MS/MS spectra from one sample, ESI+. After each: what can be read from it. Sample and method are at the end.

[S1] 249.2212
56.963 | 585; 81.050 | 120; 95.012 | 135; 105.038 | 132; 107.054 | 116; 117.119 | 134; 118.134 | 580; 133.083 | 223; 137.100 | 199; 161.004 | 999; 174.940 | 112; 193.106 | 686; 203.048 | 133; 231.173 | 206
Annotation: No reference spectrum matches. No formula scored well. tR 0.8 min.

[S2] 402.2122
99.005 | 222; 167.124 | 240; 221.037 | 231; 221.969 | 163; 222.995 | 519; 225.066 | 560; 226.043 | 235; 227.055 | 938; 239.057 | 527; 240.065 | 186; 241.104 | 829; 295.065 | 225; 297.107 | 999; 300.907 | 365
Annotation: Reads as siloxane background ion. A better scan would help confirm this. Estimated probability 0.93. tR 0.8 min.

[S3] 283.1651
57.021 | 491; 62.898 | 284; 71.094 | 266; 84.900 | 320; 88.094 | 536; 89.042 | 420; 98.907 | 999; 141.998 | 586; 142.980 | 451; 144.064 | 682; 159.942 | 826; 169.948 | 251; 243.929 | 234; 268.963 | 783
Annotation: Ion formula probably C14H23N2O4+. A better scan would help confirm this. Much of the strong signal is not assigned to this ion. tR 0.8 min.

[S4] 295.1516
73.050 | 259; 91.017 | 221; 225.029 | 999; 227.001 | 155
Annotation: Ion formula probably C14H24NaO5+. Another ion of the same compound would help confirm this. Much of the strong signal is not assigned to this ion. tR 0.8 min.

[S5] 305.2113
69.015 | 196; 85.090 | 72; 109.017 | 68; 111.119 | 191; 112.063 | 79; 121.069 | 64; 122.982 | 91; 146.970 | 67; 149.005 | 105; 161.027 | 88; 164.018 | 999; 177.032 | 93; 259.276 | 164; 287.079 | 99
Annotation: Ion formula probably C19H29O3+. A better scan would help confirm this. Much of the strong signal is not assigned to this ion. tR 0.8 min.

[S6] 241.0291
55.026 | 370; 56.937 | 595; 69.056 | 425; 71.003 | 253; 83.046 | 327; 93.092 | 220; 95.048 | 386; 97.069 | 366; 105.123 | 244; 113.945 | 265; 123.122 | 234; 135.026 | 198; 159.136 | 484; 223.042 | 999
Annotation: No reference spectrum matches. No formula scored well. tR 0.8 min.

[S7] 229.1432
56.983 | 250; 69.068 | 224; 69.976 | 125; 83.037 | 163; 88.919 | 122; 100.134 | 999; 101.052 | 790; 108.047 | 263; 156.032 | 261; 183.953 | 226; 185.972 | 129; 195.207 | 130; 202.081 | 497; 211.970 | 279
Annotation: Ion formula probably C12H21O4+. Another ion of the same compound would help confirm this. Much of the strong signal is not assigned to this ion. tR 0.8 min.

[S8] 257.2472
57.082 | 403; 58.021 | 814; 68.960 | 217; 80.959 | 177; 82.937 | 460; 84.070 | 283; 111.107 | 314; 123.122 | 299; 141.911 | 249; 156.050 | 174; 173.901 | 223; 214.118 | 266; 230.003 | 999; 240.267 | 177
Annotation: Ion formula probably C16H33O2+. Another ion of the same compound would help confirm this. Much of the strong signal is not assigned to this ion. tR 0.8 min.

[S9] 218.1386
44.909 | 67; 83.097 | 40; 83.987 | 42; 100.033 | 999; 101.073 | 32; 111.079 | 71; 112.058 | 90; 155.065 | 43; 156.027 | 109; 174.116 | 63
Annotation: Ion formula probably C10H20NO4+. Much of the strong signal is not assigned to this ion. tR 0.8 min.

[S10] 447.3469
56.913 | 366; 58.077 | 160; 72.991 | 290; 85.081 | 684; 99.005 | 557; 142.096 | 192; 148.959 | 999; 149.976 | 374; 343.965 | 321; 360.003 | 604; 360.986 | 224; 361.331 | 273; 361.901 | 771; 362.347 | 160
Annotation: Ion formula probably C28H47O4+. Much of the strong signal is not assigned to this ion. tR 0.8 min.

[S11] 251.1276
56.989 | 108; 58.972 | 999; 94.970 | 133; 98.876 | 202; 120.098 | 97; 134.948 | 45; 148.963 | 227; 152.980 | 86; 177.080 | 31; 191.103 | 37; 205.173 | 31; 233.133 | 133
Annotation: Composition C14H19O4+; not identified further. A better scan would help confirm this. Much of the strong signal is not assigned to this ion. tR 0.8 min.

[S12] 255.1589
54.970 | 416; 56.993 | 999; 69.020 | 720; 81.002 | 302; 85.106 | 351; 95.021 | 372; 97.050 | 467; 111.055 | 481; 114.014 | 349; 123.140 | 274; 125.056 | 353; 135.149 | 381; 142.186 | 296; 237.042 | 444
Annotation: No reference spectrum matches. No formula scored well. tR 0.8 min.

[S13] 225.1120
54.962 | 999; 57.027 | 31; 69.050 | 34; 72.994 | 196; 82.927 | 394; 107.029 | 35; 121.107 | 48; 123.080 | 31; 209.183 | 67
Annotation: Composition C12H17O4+; not identified further. A better scan would help confirm this. Much of the strong signal is not assigned to this ion. tR 0.8 min.

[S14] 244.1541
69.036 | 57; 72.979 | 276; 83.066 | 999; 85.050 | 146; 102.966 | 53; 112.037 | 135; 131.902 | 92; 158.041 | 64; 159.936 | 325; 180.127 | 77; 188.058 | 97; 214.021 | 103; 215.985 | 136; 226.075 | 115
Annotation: Composition C12H22NO4+; not identified further. A better scan would help confirm this. Much of the strong signal is not assigned to this ion. tR 0.8 min.

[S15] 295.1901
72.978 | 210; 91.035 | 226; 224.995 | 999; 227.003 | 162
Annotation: Reads as siloxane background ion. A better scan would help confirm this. Estimated probability 0.93. tR 0.8 min.

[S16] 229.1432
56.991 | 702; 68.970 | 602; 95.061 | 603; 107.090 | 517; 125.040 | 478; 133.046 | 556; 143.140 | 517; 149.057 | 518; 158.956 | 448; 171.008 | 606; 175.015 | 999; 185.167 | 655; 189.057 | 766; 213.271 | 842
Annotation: Ion formula probably C12H21O4+. Another ion of the same compound would help confirm this. Much of the strong signal is not assigned to this ion. tR 0.9 min.

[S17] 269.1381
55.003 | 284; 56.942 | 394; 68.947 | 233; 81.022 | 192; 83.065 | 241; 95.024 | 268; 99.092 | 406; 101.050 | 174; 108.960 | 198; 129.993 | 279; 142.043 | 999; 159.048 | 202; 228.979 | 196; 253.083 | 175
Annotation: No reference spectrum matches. No formula scored well. tR 0.9 min.

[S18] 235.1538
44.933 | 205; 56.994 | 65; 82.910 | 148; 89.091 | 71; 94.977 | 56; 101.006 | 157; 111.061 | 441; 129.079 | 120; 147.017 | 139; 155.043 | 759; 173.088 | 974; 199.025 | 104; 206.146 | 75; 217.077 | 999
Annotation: Composition C11H23O5+; not identified further. A better scan would help confirm this. Much of the strong signal is not assigned to this ion. tR 0.9 min.

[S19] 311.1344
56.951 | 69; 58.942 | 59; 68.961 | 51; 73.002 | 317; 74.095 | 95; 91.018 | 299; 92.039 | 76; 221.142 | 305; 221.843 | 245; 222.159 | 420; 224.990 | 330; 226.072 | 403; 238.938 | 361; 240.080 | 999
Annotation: Reads as siloxane background ion. A better scan would help confirm this. Estimated probability 0.93. tR 0.9 min.

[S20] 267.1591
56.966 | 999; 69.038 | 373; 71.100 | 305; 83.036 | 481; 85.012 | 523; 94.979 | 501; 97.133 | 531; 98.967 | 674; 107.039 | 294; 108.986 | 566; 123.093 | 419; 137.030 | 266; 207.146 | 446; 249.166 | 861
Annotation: Ion formula probably C15H23O4+. A better scan would help confirm this. Much of the strong signal is not assigned to this ion. tR 0.9 min.

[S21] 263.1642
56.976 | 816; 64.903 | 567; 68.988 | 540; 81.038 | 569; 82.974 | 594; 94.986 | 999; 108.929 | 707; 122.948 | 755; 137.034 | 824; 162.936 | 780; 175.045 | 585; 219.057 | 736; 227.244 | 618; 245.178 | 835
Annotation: Ion formula probably C16H23O3+. Another ion of the same compound would help confirm this. Much of the strong signal is not assigned to this ion. tR 0.9 min.

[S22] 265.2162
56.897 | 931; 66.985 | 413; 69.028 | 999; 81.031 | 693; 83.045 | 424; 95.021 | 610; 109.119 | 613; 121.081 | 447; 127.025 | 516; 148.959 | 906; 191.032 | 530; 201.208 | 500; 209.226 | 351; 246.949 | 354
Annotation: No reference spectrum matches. No formula scored well. tR 0.9 min.

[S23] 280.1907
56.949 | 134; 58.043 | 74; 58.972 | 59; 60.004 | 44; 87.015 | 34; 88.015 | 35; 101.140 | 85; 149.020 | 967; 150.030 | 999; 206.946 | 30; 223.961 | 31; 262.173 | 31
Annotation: Ion formula probably C16H26NO3+. tR 0.9 min.

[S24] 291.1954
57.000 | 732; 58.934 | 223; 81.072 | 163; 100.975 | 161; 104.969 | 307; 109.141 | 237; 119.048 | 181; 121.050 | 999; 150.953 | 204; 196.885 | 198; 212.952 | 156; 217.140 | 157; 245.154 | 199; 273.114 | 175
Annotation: Ion formula probably C18H27O3+. Much of the strong signal is not assigned to this ion. tR 0.9 min.

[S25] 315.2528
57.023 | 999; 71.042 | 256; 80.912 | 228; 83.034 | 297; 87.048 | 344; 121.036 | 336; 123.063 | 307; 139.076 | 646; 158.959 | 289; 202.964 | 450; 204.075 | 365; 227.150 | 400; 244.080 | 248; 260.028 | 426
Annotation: Ion formula probably C18H35O4+. A better scan would help confirm this. Much of the strong signal is not assigned to this ion. tR 0.9 min.

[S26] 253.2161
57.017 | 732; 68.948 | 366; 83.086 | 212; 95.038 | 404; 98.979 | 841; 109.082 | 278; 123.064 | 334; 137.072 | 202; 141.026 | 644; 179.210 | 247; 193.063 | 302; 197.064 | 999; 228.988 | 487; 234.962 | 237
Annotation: Ion formula probably C16H29O2+. Much of the strong signal is not assigned to this ion. tR 0.9 min.

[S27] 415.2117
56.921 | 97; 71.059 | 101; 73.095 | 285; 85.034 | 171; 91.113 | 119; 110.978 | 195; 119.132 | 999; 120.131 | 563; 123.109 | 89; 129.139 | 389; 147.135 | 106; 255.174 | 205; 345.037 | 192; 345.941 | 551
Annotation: Ion formula probably C24H31O6+. Much of the strong signal is not assigned to this ion. tR 0.9 min.

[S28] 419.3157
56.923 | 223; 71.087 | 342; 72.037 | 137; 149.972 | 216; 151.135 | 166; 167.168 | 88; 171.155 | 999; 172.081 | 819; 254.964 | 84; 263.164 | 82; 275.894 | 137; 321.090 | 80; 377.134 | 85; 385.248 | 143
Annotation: Ion formula probably C26H43O4+. Much of the strong signal is not assigned to this ion. tR 0.9 min.

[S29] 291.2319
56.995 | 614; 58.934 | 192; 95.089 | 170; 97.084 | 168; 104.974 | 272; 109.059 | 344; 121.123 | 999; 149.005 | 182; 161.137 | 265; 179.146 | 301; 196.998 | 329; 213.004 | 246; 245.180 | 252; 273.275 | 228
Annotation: Ion formula probably C19H31O2+. Much of the strong signal is not assigned to this ion. tR 0.9 min.

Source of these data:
Sample origin: Homo sapiens
Acquired on: Orbitrap Eclipse
Method: MS/MS in quadrupole linear ion trap
Material: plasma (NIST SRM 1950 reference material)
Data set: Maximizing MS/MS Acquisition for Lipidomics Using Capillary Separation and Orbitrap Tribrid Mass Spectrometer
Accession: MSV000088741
